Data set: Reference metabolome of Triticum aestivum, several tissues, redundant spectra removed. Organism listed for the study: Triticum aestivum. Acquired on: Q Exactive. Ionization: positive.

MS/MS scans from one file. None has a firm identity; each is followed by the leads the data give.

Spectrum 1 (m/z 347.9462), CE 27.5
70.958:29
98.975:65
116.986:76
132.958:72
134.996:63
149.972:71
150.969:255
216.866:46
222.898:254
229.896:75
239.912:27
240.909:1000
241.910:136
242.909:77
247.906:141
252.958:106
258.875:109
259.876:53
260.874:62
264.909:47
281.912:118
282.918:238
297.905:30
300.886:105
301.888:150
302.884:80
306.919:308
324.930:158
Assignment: Likely inorganic or metal-containing ion.

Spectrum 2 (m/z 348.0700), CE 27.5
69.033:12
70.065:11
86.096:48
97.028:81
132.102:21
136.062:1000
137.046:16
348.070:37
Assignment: Likely adenosine 5'-monophosphate, Nc1ncnc2c1ncn2C1OC(COP(=O)(O)O)C(O)C1O (C10H14N5O7P, [M+H]+).
Possible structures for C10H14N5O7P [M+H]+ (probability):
  adenosine 5'-monophosphate, Nc1ncnc2c1ncn2C1OC(COP(=O)(O)O)C(O)C1O 0.79
  2'-Adenylic acid, Nc1ncnc2c1ncn2C1OC(CO)C(O)C1OP(=O)(O)O 0.05
  3'-AMP, Nc1ncnc2c1ncn2C1OC(CO)C(OP(=O)(O)O)C1O 0.04
  7-(5-O-phosphono-ribofuranosyl)-7H-purin-2-amine, N=c1nc2ncn(C3OC(COP(=O)(O)O)C(O)C3O)c2c[nH]1 0.03
  none of these 0.09
Fragment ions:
  m/z 86.096 C5H12N+
  m/z 97.028 C5H5O2+
  m/z 136.062 C5H6N5+ protonated adenine
  m/z 348.070 C10H15N5O7P+ (precursor)

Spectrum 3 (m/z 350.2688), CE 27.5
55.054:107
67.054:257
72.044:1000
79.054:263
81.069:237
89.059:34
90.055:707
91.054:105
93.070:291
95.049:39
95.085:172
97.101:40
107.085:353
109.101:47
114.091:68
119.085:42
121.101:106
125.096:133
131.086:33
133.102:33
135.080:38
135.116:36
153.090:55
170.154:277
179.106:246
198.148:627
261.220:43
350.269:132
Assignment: Ion C21H36NO3+, likely [M+H]+ of C21H35NO3; structure open.
Fragment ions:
  m/z 55.054 C4H7+
  m/z 67.054 C5H7+
  m/z 72.044 C3H6NO+
  m/z 79.054 C6H7+
  m/z 81.069 C6H9+
  m/z 90.055 C3H8NO2+
  m/z 91.054 C7H7+
  m/z 93.070 C7H9+
  m/z 95.085 C7H11+
  m/z 97.101 C7H13+
  m/z 107.085 C8H11+
  m/z 109.101 C8H13+
  m/z 114.091 C6H12NO+
  m/z 119.085 C9H11+
  m/z 121.101 C9H13+
  m/z 125.096 C8H13O+
  m/z 153.090 C9H13O2+
  m/z 170.154 C10H20NO+
  m/z 179.106 C11H15O2+
  m/z 198.148 C11H20NO2+
  m/z 261.220 C18H29O+ (C3H7NO2 lost)
  m/z 350.269 C21H36NO3+ (precursor)

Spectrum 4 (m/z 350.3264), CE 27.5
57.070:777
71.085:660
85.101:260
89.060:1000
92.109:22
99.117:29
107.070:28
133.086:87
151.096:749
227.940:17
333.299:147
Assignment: [M+NH4]+ of C19H40O4; a weak lead is 2-[2-(2-tridecoxyethoxy)ethoxy]ethanol, CCCCCCCCCCCCCOCCOCCOCCO or something close to it. Class: Organooxygen compounds.
Possible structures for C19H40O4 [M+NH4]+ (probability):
  2-[2-(2-tridecoxyethoxy)ethoxy]ethanol, CCCCCCCCCCCCCOCCOCCOCCO 0.58
  2-[2-[2-(11-methyldodecoxy)ethoxy]ethoxy]ethanol, CC(C)CCCCCCCCCCOCCOCCOCCO 0.07
  none of these 0.35
Fragment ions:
  m/z 57.070 C4H9+
  m/z 71.085 C5H11+
  m/z 85.101 C6H13+
  m/z 151.096 C6H15O4+
  m/z 333.299 C19H41O4+ (NH3 lost)

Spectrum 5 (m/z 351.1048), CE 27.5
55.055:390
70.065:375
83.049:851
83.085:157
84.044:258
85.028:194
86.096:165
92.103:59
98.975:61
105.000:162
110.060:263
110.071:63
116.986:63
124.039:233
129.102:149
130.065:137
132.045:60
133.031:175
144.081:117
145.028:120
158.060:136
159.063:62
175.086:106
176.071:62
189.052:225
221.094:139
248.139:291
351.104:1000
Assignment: Precursor loses C6H10O5 to 189.052. Small ions: 144.081 C10H10N+, 130.065 C9H8N+, 129.102 C6H13N2O+, 124.039 C6H6NO2+, 110.071 C5H8N3+, 110.060 C6H8NO+, 86.096 C5H12N+, 85.028 C4H5O2+, 84.044 C4H6NO+, 83.085 C6H11+, 83.049 C5H7O+, 70.065 C4H8N+, 55.055 C4H7+. Often a marker: 130.065 (indole methylene), 86.096 (leucine or isoleucine immonium), 84.044 (glutamate or glutamine fragment); isomers are possible. Formula: undetermined. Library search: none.

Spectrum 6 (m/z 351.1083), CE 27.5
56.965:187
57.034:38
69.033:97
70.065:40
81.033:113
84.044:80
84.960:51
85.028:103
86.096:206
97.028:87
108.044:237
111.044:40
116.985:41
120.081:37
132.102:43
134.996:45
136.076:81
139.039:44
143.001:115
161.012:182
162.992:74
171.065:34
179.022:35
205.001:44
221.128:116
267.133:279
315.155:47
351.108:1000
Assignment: Small ions: 171.065 C8H11O4+, 139.039 C7H7O3+, 136.076 C8H10NO+, 132.102 C6H14NO2+, 120.081 C8H10N+, 111.044 C6H7O2+, 108.044 C6H6NO+, 97.028 C5H5O2+, 86.096 C5H12N+, 85.028 C4H5O2+, 84.044 C4H6NO+, 81.033 C5H5O+, 70.065 C4H8N+, 69.033 C4H5O+, 57.034 C3H5O+. Often a marker: 136.076 (tyrosine immonium), 86.096 (leucine or isoleucine immonium), 84.044 (glutamate or glutamine fragment); isomers are possible. Formula: undetermined. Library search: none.

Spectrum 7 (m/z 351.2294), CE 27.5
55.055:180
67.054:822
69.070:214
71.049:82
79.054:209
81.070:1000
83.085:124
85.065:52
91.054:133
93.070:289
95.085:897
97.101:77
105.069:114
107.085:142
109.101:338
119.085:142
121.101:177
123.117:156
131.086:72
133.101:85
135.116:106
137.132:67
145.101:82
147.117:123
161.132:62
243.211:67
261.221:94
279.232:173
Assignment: Small ions: 161.132 C12H17+, 147.117 C11H15+, 145.101 C11H13+, 137.132 C10H17+, 133.101 C10H13+, 131.086 C10H11+, 123.117 C9H15+, 121.101 C9H13+, 119.085 C9H11+, 109.101 C8H13+, 107.085 C8H11+, 105.069 C8H9+, 97.101 C7H13+, 95.085 C7H11+, 93.070 C7H9+, 91.054 C7H7+, 85.065 C5H9O+, 83.085 C6H11+, 81.070 C6H9+, 79.054 C6H7+, 71.049 C4H7O+, 69.070 C5H9+, 67.054 C5H7+, 55.055 C4H7+. Candidate ion formulas, none certain: C22H32NaO2+ (score 0.09, explains 97%). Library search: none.

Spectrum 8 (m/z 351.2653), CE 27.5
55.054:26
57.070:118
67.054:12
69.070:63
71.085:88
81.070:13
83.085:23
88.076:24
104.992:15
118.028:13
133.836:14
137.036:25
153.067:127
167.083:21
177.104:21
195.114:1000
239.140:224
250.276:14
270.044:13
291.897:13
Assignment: Ion formula probably C18H40O4P+.
Possible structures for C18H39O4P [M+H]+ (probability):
  octadecyl dihydrogen phosphate, CCCCCCCCCCCCCCCCCCOP(=O)(O)O 0.09
  CCCCCC(CCOC)COP(=O)(CCCC)OCC(C)C 0.04
  none of these 0.87
Fragment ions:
  m/z 57.070 C4H9+
  m/z 69.070 C5H9+
  m/z 71.085 C5H11+
  m/z 153.067 C5H14O3P+
  m/z 195.114 C8H20O3P+
  m/z 239.140 C10H24O4P+

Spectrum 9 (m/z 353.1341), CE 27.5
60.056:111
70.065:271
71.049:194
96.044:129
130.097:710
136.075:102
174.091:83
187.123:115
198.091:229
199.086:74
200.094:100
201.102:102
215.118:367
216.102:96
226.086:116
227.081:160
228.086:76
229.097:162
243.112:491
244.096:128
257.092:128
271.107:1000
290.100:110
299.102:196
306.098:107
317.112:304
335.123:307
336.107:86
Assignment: Ion formula probably C16H21N2O7+. The call may need more than this one scan.
Fragment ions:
  m/z 70.065 C4H8N+
  m/z 71.049 C4H7O+
  m/z 96.044 C5H6NO+
  m/z 136.075 C8H10NO+
  m/z 174.091 C11H12NO+
  m/z 187.123 C12H15N2+
  m/z 198.091 C13H12NO+
  m/z 199.086 C12H11N2O+
  m/z 200.094 C12H12N2O+•
  m/z 201.102 C12H13N2O+
  m/z 215.118 C13H15N2O+
  m/z 216.102 C13H14NO2+
  m/z 226.086 C14H12NO2+
  m/z 227.081 C13H11N2O2+
  m/z 229.097 C13H13N2O2+
  m/z 243.112 C14H15N2O2+
  m/z 244.096 C14H14NO3+
  m/z 257.092 C14H13N2O3+ (C2H8O4 lost)
  m/z 271.107 C15H15N2O3+ (CH6O4 lost)
  m/z 299.102 C16H15N2O4+ (3 H2O lost)
  m/z 306.098 C15H16NO6+ (CH5NO lost)
  m/z 317.112 C16H17N2O5+ (2 H2O lost)
  m/z 335.123 C16H19N2O6+ (H2O lost)
  m/z 336.107 C16H18NO7+ (NH3 lost)

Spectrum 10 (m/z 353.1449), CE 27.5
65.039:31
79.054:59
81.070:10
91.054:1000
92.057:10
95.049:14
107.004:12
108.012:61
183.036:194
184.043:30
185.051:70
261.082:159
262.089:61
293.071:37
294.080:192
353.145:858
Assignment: [M]+ of C25H22P: Benzyltriphenylphosphonium, c1ccc(C[P+](c2ccccc2)(c2ccccc2)c2ccccc2)cc1.

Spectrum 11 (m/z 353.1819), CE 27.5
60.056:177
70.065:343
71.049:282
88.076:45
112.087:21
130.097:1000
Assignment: Candidate ion formulas, none certain: C16H25N4O5+ (score 0.86, explains 100%). Top candidate: [M+H]+ of C16H24N4O5. If C16H25N4O5+: assigned ions: 130.097 C5H12N3O+, 88.076 C4H10NO+, 71.049 C4H7O+, 70.065 C4H8N+. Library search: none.

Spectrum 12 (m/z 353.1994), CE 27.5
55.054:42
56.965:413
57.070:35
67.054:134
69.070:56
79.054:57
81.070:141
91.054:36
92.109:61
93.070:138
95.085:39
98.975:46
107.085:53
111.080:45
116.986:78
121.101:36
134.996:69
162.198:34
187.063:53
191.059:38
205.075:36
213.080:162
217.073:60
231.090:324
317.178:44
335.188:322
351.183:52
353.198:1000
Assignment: Precursor loses H2O to 335.188, 2 H2O to 317.178. Small ions: 121.101 C9H13+, 111.080 C7H11O+, 107.085 C8H11+, 95.085 C7H11+, 93.070 C7H9+, 91.054 C7H7+, 81.070 C6H9+, 79.054 C6H7+, 69.070 C5H9+, 67.054 C5H7+, 57.070 C4H9+, 55.054 C4H7+. Formula: undetermined. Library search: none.

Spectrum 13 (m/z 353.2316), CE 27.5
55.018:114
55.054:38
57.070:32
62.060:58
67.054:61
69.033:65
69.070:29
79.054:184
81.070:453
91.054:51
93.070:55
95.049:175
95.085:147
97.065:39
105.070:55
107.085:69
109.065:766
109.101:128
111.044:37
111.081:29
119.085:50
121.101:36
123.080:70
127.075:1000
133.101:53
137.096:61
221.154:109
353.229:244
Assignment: Ion C20H33O5+, likely [M+H]+ of C20H32O5; structure open.
Fragment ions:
  m/z 55.018 C3H3O+
  m/z 67.054 C5H7+
  m/z 69.033 C4H5O+
  m/z 79.054 C6H7+
  m/z 81.070 C6H9+
  m/z 91.054 C7H7+
  m/z 93.070 C7H9+
  m/z 95.049 C6H7O+
  m/z 95.085 C7H11+
  m/z 105.070 C8H9+
  m/z 107.085 C8H11+
  m/z 109.065 C7H9O+
  m/z 109.101 C8H13+
  m/z 119.085 C9H11+
  m/z 123.080 C8H11O+
  m/z 127.075 C7H11O2+
  m/z 133.101 C10H13+
  m/z 137.096 C9H13O+
  m/z 221.154 C14H21O2+
  m/z 353.229 C20H33O5+ (precursor)

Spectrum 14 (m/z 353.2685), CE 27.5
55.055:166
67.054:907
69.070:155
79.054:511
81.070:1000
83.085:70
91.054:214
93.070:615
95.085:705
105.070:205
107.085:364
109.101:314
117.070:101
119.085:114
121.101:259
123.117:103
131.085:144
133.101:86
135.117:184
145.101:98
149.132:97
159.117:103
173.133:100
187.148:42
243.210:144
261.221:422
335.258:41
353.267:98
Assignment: Tentatively the lipid MG 18:3 (C21H36O4, [M+H]+).
Fragment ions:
  m/z 55.055 C4H7+
  m/z 67.054 C5H7+
  m/z 69.070 C5H9+
  m/z 79.054 C6H7+
  m/z 81.070 C6H9+
  m/z 83.085 C6H11+
  m/z 91.054 C7H7+
  m/z 93.070 C7H9+
  m/z 95.085 C7H11+
  m/z 105.070 C8H9+
  m/z 107.085 C8H11+
  m/z 109.101 C8H13+
  m/z 117.070 C9H9+
  m/z 119.085 C9H11+
  m/z 121.101 C9H13+
  m/z 123.117 C9H15+
  m/z 131.085 C10H11+
  m/z 133.101 C10H13+
  m/z 135.117 C10H15+
  m/z 145.101 C11H13+
  m/z 149.132 C11H17+
  m/z 159.117 C12H15+
  m/z 173.133 C13H17+
  m/z 187.148 C14H19+
  m/z 243.210 C18H27+
  m/z 261.221 C18H29O+ (C3H8O3 lost)
  m/z 335.258 C21H35O3+ (H2O lost)
  m/z 353.267 C21H37O4+ (precursor)

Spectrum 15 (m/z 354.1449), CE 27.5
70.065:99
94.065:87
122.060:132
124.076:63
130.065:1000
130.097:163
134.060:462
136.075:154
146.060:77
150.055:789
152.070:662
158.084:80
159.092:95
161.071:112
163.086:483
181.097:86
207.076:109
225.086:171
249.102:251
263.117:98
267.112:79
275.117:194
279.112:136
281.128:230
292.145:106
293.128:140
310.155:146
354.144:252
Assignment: Ion C19H20N3O4+, likely [M+H]+ of C19H19N3O4; structure open.
Possible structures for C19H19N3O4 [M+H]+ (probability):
  Cc1ncc(CO)c(C2NC(C(=O)O)Cc3c2[nH]c2ccccc32)c1O 0.46
  Cc1ncc(CO)c(C=NC(Cc2c[nH]c3ccccc23)C(=O)O)c1O 0.09
  O=C(O)C1=CC(=CC=NC(Cc2c[nH]c3ccccc23)C(=O)O)CCN1 0.03
  none of these 0.42
Fragment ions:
  m/z 70.065 C4H8N+
  m/z 94.065 C6H8N+
  m/z 122.060 C7H8NO+
  m/z 124.076 C7H10NO+
  m/z 130.065 C9H8N+
  m/z 130.097 C5H12N3O+
  m/z 134.060 C8H8NO+
  m/z 136.075 C8H10NO+
  m/z 146.060 C9H8NO+
  m/z 150.055 C8H8NO2+
  m/z 152.070 C8H10NO2+
  m/z 159.092 C10H11N2+
  m/z 161.071 C9H9N2O+
  m/z 163.086 C9H11N2O+
  m/z 181.097 C9H13N2O2+
  m/z 207.076 C10H11N2O3+
  m/z 225.086 C10H13N2O4+
  m/z 249.102 C16H13N2O+
  m/z 263.117 C17H15N2O+ (C2H5NO3 lost)
  m/z 267.112 C16H15N2O2+ (C3H5NO2 lost)
  m/z 275.117 C18H15N2O+ (CH5NO3 lost)
  m/z 279.112 C17H15N2O2+ (C2H5NO2 lost)
  m/z 281.128 C17H17N2O2+ (C2H3NO2 lost)
  m/z 292.145 C18H18N3O+ (CH2O3 lost)
  m/z 293.128 C18H17N2O2+ (CH3NO2 lost)
  m/z 310.155 C18H20N3O2+ (CO2 lost)
  m/z 354.144 C19H20N3O4+ (precursor)
